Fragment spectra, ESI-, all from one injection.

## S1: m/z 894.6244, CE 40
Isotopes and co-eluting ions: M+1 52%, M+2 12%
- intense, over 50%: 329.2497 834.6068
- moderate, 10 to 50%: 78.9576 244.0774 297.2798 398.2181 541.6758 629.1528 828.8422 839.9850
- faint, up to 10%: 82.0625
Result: The ion is C50H89NO10P-. It comes off at 9.9 min.

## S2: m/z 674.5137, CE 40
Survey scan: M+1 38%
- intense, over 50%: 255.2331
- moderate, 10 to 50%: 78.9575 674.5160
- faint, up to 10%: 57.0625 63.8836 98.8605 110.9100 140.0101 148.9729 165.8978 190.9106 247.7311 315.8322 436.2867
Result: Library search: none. Tentative formulas, best first: C37H73NO7P- 0.75. It comes off at 9.9 min.

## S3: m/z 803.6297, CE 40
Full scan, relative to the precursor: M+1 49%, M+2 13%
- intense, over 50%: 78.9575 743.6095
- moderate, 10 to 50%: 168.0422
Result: The ion is C44H88N2O8P-. Much of the strong signal is not assigned to this ion. It comes off at 10.6 min.

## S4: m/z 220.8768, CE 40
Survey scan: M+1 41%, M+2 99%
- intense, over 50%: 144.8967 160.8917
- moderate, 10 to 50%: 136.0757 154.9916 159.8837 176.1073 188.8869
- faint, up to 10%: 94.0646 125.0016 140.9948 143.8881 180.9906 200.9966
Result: Reads as inorganic or metal-containing ion. (p = 0.80). It comes off at 11.0 min.

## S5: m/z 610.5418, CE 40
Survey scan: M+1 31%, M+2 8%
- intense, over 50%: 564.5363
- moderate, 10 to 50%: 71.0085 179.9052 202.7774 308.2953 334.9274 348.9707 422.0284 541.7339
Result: Ion formula probably C37H72NO5-. Much of the strong signal is not assigned to this ion. It comes off at 11.1 min.

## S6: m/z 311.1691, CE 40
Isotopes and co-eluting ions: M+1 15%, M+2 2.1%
- intense, over 50%: 311.1687 [C17H27O3S- (precursor)]
- moderate, 10 to 50%: 183.0113 [C8H7O3S-]
- faint, up to 10%: 79.9556 119.0487 184.0188 197.0273 [C9H9O3S-] 202.9921 216.0098 230.0256
Result: Ion formula probably C17H27O3S-. This spectrum alone may not be enough to confirm it. (p = 0.83). It comes off at 11.4 min.
Ranked candidates for C17H28O3S [M-H]-: 4-undecan-3-ylbenzenesulfonic acid, CCCCCCCCC(CC)c1ccc(S(=O)(=O)O)cc1, p=9% | 4-undecan-6-ylbenzenesulfonic acid, CCCCCC(CCCCC)c1ccc(S(=O)(=O)O)cc1, p=8% | C11-LAS, CCCCCCC(CCCC)c1ccc(S(=O)(=O)O)cc1, p=5% | 4-undecan-2-ylbenzenesulfonic acid, CCCCCCCCCC(C)c1ccc(S(=O)(=O)O)cc1, p=5% | none of these, p=73%

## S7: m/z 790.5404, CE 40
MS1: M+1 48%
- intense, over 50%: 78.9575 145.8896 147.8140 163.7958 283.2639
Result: Ion formula probably C45H77NO8P-. Much of the strong signal is not assigned to this ion. It comes off at 11.5 min.

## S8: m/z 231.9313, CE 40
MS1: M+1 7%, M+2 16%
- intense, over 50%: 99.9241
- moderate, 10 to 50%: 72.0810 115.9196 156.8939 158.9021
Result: Reads as inorganic or metal-containing ion. (p = 0.65). It comes off at 11.5 min.

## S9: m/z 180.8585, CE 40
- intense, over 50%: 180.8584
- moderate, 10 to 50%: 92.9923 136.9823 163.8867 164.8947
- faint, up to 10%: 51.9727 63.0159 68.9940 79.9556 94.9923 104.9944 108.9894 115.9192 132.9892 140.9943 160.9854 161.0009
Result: Reads as inorganic or metal-containing ion. This scan alone may not settle the call. (p = 0.78) The spectrum may be mixed. It comes off at 11.8 min.

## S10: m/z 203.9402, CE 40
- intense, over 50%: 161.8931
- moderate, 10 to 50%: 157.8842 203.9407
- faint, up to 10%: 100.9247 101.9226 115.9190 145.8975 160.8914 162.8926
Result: Reads as inorganic or metal-containing ion. (p = 0.80). It comes off at 11.8 min.

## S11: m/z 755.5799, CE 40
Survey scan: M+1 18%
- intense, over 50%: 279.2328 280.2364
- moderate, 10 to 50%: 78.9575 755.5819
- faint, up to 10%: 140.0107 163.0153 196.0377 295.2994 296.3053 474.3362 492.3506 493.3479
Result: Likely the lipid PE O-38:3 (C43H82NO7P, [M-H]-). What was isolated is the M+1 isotope of that ion. (p = 0.85). It comes off at 13.3 min.

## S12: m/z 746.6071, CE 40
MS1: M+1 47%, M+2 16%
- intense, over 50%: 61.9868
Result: Ion formula probably C42H85NO7P-. This ion alone may not settle the call. Much of the strong signal is not assigned to this ion. It comes off at 13.3 min.

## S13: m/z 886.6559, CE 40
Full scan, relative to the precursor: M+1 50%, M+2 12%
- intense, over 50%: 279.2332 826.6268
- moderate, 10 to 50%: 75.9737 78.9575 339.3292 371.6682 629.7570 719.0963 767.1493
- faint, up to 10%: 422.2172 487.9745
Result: The ion is C49H93NO10P-. This scan alone may not settle the call. It comes off at 13.5 min.

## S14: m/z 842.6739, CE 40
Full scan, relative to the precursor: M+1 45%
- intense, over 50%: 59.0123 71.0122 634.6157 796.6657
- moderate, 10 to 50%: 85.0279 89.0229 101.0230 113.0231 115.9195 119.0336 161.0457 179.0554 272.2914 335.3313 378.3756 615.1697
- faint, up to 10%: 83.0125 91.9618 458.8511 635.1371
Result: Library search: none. No confident formula. Precursor loses CH2O2 to 796.6657. It comes off at 13.7 min.

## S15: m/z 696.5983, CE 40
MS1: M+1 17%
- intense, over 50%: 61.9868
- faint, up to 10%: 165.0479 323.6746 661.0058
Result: Reads as inorganic or metal-containing ion. (p = 0.65). It comes off at 13.8 min.

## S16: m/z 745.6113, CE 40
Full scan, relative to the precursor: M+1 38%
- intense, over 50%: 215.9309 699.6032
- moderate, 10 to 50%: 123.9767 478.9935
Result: Ion formula probably C45H81N2O6-. This scan alone may not settle the call. Much of the strong signal is not assigned to this ion. It comes off at 15.1 min.

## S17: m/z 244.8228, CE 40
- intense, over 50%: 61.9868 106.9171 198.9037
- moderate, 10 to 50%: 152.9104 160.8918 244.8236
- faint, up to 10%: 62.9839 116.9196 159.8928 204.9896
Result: Reads as inorganic or metal-containing ion. (p = 0.80) The spectrum may be mixed. It comes off at 15.7 min.

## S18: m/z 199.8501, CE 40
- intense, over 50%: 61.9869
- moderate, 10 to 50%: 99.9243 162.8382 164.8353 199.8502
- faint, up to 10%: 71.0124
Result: Reads as inorganic or metal-containing ion. (p = 0.80) The spectrum may be mixed. It comes off at 16.0 min.

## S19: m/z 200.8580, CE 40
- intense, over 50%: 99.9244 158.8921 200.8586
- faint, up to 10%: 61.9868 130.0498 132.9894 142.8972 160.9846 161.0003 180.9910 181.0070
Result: Reads as inorganic or metal-containing ion. (p = 0.80) The spectrum may be mixed. It comes off at 17.6 min.

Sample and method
Organism: Mus musculus
MS platform: Thermo Q Exactive Plus Orbitrap
Material: heart
Genotype: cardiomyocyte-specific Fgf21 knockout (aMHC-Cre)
Method: negative ion mode, reversed phase C18
Time: 8 weeks post-surgery
Treatment: transverse aortic constriction
Sample: sample source: Heart
Title: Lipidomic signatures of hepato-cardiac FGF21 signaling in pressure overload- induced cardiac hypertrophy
